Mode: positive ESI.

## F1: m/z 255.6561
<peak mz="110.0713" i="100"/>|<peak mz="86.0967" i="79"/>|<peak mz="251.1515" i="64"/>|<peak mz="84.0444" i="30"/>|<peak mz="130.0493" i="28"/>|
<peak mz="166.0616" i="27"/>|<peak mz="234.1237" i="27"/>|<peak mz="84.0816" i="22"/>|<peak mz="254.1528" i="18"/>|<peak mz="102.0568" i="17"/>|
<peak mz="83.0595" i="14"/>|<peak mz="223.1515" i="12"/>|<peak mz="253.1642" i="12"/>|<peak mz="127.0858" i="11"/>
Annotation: Unknown. tR 1.2 min.

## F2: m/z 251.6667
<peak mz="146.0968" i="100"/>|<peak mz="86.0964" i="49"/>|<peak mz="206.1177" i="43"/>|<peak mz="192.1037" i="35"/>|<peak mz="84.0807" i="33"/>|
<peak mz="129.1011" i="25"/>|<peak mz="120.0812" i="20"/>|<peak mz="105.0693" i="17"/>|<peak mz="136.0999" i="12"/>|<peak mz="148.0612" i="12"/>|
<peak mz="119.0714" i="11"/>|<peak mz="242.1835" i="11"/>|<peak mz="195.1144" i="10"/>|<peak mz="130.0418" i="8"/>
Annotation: Unknown. tR 1.7 min.

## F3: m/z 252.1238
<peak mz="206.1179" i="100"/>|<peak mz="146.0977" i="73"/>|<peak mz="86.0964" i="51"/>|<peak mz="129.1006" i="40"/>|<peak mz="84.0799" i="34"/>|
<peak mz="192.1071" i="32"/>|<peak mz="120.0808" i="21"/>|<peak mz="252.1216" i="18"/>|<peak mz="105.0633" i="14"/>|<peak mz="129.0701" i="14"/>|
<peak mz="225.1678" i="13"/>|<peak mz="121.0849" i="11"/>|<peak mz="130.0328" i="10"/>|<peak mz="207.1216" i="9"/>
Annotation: C13H18NO4+; most likely C13H17NO4 as [M+H]+. No structure assigned. Likely class: Carboxylic acids and derivatives. tR 1.7 min.
Structure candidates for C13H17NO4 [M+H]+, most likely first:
  1-methyl hydrogen 3-phenyl-2(s),2'(s)-iminodipropionate, COC(=O)C(Cc1ccccc1)NC(C)C(=O)O: 0.14
  none of these: 0.86
Assigned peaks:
  84.0799 C5H10N+
  86.0964 C5H12N+
  129.0701 C10H9+
  146.0977 C10H12N+
  206.1179 C12H16NO2+ loss of CH2O2
  252.1216 precursor

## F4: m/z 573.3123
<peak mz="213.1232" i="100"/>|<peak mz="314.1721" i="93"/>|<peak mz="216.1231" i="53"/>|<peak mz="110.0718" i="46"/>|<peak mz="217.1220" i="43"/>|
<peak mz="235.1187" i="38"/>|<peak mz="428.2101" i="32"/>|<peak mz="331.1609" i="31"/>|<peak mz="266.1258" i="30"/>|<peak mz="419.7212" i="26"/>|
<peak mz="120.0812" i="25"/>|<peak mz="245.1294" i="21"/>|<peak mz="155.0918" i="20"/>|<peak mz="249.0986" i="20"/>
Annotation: C26H45N4O10+; most likely C26H44N4O10 as [M+H]+. No structure assigned. This scan alone may not settle the call. tR 2.0 min.
Assigned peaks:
  110.0718 C5H8N3+
  213.1232 C10H17N2O3+
  216.1231 C10H18NO4+
  217.1220 C14H17O2+
  245.1294 C14H17N2O2+
  266.1258 C10H20NO7+
  314.1721 C14H24N3O5+
  428.2101 C24H30NO6+

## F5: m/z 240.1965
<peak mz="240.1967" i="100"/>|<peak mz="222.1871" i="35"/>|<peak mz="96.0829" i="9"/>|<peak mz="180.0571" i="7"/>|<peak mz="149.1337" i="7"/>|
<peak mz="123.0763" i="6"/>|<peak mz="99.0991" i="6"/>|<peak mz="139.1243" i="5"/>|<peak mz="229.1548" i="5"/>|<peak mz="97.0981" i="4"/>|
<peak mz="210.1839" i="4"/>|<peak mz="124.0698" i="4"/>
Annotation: Ion formula probably C14H26NO2+. tR 3.3 min.

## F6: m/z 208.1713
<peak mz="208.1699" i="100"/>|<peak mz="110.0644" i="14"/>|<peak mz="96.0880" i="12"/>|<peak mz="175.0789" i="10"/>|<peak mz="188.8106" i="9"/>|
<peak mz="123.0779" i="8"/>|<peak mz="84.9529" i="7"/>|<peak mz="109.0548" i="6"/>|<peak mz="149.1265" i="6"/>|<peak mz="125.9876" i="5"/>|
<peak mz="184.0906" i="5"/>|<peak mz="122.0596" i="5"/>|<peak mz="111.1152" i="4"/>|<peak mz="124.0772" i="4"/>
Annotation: Ion formula probably C13H22NO+. This scan alone may not settle the call. tR 3.3 min.

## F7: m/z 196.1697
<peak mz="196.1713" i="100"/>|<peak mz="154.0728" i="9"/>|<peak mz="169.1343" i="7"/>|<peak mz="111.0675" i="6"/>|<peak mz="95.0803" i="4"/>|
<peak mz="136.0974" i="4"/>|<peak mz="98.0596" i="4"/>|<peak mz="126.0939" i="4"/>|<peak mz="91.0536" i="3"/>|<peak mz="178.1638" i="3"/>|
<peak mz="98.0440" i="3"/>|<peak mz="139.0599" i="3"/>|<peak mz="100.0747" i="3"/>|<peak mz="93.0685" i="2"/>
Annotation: Ion formula probably C12H22NO+. tR 3.3 min.

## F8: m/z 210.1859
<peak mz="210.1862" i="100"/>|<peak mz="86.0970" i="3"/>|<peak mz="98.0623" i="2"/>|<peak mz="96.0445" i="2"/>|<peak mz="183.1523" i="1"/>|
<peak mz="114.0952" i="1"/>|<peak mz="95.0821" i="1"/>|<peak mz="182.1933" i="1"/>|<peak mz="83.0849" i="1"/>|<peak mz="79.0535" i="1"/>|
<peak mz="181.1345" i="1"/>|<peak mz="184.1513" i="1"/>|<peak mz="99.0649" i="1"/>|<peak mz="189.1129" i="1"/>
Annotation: Ion formula probably C13H24NO+. tR 3.6 min.

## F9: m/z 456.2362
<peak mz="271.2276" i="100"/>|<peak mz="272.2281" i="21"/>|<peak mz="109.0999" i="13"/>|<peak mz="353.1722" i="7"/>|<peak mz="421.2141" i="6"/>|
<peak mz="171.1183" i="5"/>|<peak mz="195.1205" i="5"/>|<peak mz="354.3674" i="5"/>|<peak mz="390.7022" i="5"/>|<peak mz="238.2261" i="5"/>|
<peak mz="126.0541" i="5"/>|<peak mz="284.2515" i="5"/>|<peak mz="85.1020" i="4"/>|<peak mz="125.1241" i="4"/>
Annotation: Ion formula probably C19H39NO9P+. tR 3.6 min.
Assigned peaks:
  85.1020 C6H13+
  126.0541 C6H8NO2+
  171.1183 C13H15+
  271.2276 C16H31O3+
  353.1722 C15H30O7P+

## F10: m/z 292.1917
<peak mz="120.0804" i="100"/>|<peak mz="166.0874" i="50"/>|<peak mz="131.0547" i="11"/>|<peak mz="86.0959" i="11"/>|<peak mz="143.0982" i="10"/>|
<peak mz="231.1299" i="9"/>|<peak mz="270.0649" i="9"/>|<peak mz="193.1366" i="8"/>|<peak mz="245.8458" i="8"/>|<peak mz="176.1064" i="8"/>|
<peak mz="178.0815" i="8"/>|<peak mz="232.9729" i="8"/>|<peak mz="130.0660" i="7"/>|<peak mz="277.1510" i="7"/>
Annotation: Tentatively Phe-C8:0, CCCCCCCC(=O)NC(Cc1ccccc1)C(=O)O or a related isomer (C17H25NO3, [M+H]+). Likely class: Carboxylic acids and derivatives. tR 3.8 min.
Structure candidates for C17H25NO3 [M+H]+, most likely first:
  Phe-C8:0, CCCCCCCC(=O)NC(Cc1ccccc1)C(=O)O: 0.44
  none of these: 0.56
Assigned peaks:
  86.0959 C5H12N+
  130.0660 C9H8N+
  166.0874 C9H12NO2+
  176.1064 C11H14NO+

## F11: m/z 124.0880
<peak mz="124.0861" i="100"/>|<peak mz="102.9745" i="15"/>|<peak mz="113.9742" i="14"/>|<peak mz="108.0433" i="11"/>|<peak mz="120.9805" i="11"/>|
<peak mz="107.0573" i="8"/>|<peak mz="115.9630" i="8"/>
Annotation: Ion formula probably C6H10N3+. This scan alone may not settle the call. tR 5.8 min.

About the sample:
Source given for the study: Homo sapiens
Mass spectrometer: maXis
Study design: Culture supernatant extracts of human microbiome project bacterial isolates were profiled by LC-MS. Isolates were grown aerobically or anaerobically in different media (BHI, RCM, TSB), with blanks and QC included.
Sample: method: C18 reverse phase, positive ESI, maXis Impact HD; medium: tryptic soy broth; material: culture supernatant; extract: SPE, 100% methanol elution; setting: anaerobic; strain: Treponema denticola US-Trep
Project: HMP cultures full set
Accession: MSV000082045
